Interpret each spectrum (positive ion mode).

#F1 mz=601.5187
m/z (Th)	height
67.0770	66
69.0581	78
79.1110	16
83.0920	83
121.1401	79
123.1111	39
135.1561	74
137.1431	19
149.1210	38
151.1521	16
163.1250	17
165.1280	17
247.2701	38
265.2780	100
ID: The ion is C39H69O4+. A better scan would help confirm this. Some main peaks are unassigned, so the spectrum may be mixed. RT 42.2 min.

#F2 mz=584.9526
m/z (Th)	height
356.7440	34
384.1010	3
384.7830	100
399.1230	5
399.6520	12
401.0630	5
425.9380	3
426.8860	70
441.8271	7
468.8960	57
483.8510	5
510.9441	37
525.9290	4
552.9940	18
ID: Likely inorganic or metal-containing ion. RT 42.2 min.

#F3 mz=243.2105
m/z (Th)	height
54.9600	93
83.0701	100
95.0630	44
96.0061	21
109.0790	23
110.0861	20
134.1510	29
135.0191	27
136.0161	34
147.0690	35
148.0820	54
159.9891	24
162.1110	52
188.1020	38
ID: The ion is C18H27+. A better scan would help confirm this. Some main peaks are unassigned, so the spectrum may be mixed. RT 42.2 min.

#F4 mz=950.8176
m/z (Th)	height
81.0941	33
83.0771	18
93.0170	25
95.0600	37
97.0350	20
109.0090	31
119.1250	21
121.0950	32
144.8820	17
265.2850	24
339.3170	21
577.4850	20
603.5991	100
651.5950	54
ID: Best ion formula, uncertain: C61H108NO6+. Some main peaks are unassigned, so the spectrum may be mixed. RT 42.2 min.

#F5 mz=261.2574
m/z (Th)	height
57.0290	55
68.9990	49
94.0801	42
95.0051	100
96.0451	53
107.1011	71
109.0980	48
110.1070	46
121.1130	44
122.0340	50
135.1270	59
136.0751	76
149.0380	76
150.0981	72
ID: Unassigned. RT 42.2 min.

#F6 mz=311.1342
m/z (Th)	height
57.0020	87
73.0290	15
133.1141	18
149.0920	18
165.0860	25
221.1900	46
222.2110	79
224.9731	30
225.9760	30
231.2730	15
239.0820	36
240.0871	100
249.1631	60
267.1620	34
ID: Likely siloxane background ion. A better scan would help confirm this. RT 42.2 min.

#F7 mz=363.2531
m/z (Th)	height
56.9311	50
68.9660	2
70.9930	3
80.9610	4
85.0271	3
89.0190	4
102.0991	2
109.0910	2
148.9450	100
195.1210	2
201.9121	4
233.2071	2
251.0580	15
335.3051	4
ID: Best ion formula, uncertain: C22H35O4+. Some main peaks are unassigned, so the spectrum may be mixed. RT 42.2 min.

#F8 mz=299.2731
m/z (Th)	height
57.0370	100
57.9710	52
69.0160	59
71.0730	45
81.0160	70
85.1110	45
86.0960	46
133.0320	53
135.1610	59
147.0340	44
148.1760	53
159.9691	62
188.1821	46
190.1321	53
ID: No annotation. RT 42.2 min.

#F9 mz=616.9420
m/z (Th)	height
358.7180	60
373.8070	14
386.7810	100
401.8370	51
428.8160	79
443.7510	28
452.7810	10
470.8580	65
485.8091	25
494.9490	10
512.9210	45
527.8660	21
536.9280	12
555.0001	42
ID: Likely inorganic or metal-containing ion. RT 42.2 min.

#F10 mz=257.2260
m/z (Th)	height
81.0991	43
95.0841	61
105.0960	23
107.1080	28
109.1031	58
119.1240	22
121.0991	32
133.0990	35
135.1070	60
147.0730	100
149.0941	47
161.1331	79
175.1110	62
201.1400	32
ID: The ion is C19H29+. A better scan would help confirm this. Some main peaks are unassigned, so the spectrum may be mixed. RT 42.2 min.

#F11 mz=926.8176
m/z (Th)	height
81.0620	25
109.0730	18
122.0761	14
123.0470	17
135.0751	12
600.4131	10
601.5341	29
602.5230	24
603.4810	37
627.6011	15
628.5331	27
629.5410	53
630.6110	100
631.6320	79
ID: The ion is C59H108NO6+. RT 42.2 min.

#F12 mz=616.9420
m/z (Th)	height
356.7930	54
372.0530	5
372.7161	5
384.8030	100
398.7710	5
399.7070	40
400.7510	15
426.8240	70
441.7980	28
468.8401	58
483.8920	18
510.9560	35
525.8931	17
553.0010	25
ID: Likely inorganic or metal-containing ion. RT 42.2 min.

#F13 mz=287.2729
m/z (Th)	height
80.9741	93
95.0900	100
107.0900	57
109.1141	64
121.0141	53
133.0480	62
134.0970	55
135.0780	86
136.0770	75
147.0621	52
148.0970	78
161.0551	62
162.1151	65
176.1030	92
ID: The ion is C21H35+. A better scan would help confirm this. Some main peaks are unassigned, so the spectrum may be mixed. RT 42.2 min.

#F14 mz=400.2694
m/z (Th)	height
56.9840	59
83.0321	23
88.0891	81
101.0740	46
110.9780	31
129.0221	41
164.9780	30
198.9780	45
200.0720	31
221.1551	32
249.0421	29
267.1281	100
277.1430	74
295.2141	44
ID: Best ion formula, uncertain: C21H38NO6+. A better scan would help confirm this. Some main peaks are unassigned, so the spectrum may be mixed. RT 42.2 min.

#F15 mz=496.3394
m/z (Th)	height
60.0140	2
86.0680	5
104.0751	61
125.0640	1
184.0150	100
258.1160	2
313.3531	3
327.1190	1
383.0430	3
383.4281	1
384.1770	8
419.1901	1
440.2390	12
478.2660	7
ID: The ion is C24H51NO7P+. A better scan would help confirm this. RT 42.2 min.
Annotated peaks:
- 184.0150 = C7H7NO3P+

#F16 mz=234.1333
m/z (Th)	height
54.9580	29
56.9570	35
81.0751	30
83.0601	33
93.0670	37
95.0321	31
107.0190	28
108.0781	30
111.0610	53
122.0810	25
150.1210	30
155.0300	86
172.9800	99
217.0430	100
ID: Unknown. RT 42.2 min.

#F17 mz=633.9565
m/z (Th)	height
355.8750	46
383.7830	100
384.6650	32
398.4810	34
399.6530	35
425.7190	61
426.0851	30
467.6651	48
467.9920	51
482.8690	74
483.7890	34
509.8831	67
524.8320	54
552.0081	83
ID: Likely inorganic or metal-containing ion. RT 42.2 min.

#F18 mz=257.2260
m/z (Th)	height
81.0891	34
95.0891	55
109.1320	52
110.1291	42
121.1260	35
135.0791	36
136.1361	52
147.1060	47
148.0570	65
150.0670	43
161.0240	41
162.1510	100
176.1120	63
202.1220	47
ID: The ion is C19H29+. A better scan would help confirm this. Some main peaks are unassigned, so the spectrum may be mixed. RT 42.2 min.

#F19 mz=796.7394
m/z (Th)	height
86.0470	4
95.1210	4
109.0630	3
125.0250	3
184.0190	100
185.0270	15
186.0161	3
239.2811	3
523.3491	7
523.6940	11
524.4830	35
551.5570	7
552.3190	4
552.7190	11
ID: Best ion formula, uncertain: C49H98NO6+. Some main peaks are unassigned, so the spectrum may be mixed. RT 42.2 min.

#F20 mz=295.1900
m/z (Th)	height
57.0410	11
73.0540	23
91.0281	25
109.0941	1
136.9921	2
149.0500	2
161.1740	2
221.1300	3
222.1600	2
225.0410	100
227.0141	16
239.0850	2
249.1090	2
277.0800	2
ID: Likely siloxane background ion. A better scan would help confirm this. RT 42.2 min.

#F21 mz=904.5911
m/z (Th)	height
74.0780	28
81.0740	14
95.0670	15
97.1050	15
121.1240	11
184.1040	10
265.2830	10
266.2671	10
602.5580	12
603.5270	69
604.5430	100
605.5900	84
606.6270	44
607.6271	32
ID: Best ion formula, uncertain: C47H87NO13P+. RT 42.2 min.
Annotated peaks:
- 604.5430 = C35H75NO4P+

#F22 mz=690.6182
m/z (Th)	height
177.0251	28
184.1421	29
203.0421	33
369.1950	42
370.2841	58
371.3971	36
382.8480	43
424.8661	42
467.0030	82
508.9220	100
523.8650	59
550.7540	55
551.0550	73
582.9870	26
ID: The ion is C47H80NO2+. A better scan would help confirm this. Some main peaks are unassigned, so the spectrum may be mixed. RT 42.2 min.

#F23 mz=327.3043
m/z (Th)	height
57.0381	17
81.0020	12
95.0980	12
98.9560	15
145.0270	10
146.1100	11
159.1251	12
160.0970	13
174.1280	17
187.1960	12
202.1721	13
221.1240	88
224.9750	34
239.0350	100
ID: Not annotated. RT 42.2 min.

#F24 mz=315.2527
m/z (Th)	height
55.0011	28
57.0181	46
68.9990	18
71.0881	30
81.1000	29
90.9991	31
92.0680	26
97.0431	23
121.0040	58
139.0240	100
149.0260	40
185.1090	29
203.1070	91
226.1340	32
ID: The ion is C18H35O4+. A better scan would help confirm this. Some main peaks are unassigned, so the spectrum may be mixed. RT 42.2 min.

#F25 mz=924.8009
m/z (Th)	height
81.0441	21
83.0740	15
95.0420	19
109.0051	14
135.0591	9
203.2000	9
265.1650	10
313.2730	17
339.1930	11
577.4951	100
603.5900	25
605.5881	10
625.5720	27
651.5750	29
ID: Best ion formula, uncertain: C59H106NO6+. RT 42.2 min.

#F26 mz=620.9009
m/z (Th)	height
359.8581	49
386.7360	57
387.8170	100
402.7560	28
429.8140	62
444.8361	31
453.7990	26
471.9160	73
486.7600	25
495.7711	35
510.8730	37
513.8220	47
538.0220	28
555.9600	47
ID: Likely inorganic or metal-containing ion. RT 42.2 min.

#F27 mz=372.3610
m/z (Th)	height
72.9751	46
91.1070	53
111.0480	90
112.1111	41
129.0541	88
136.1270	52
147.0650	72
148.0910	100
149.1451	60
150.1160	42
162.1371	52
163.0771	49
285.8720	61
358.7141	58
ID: No annotation. RT 42.2 min.

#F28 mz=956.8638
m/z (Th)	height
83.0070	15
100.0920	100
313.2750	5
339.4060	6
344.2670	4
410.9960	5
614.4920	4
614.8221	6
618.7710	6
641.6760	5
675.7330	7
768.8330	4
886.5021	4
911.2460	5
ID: Best ion formula, uncertain: C61H114NO6+. Some main peaks are unassigned, so the spectrum may be mixed. RT 42.2 min.

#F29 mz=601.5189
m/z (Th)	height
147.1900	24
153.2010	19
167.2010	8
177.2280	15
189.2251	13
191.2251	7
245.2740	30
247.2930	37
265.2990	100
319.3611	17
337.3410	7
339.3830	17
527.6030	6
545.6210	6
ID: The ion is C39H69O4+. A better scan would help confirm this. RT 42.2 min.

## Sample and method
Organism or sample type: Homo sapiens
Instrument: Orbitrap Eclipse
Preparation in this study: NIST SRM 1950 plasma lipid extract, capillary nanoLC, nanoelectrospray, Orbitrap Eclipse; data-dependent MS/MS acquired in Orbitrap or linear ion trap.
Run details: method: MS/MS in quadrupole linear ion trap; material: plasma (NIST SRM 1950 reference material)
Study: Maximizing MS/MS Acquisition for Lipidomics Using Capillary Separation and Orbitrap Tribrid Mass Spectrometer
Tags: lipidomics, nanoLC, tribrid instrument
Repository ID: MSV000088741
